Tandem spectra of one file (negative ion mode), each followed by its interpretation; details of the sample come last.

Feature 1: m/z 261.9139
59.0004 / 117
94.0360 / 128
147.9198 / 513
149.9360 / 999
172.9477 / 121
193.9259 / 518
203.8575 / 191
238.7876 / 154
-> Likely inorganic or metal-containing ion. Retention 16.9 min. Energy setting: 21.5.

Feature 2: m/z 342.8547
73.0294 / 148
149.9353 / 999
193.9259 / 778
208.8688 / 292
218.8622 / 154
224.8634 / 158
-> Likely inorganic or metal-containing ion. Retention 16.9 min. Energy setting: 21.5.

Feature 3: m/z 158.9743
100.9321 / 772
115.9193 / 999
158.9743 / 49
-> Likely inorganic or metal-containing ion. Retention 16.9 min. Energy setting: 21.5.

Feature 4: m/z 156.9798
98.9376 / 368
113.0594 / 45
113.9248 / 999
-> Likely inorganic or metal-containing ion. Retention 16.9 min. Energy setting: 21.5.

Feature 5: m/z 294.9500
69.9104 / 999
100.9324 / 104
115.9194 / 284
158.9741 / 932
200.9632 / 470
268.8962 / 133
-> Likely inorganic or metal-containing ion. Retention 16.9 min. Energy setting: 21.5.

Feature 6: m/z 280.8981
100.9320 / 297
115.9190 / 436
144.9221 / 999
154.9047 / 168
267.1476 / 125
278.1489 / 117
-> Likely inorganic or metal-containing ion. Retention 16.9 min. Energy setting: 21.5.

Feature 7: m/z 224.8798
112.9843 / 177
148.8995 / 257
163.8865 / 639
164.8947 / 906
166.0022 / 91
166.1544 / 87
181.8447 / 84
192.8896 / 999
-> Likely inorganic or metal-containing ion. Retention 16.9 min. Energy setting: 21.5.

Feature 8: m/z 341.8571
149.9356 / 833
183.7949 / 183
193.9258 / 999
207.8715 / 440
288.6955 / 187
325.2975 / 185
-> Likely inorganic or metal-containing ion. This scan alone may not settle the call. Retention 16.9 min. Energy setting: 21.5.

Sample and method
Sample origin: Solanum lycopersicum
Mass spectrometer: Thermo Q Exactive Plus Orbitrap
Preparation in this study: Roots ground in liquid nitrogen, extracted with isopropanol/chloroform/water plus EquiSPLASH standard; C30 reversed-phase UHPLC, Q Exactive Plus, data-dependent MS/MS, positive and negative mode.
This injection: treatment: control (no waterlogging); method: C30 reversed phase, negative mode; strain: Moneymaker; extract: isopropanol/chloroform/methanol lipid extraction; material: roots
Data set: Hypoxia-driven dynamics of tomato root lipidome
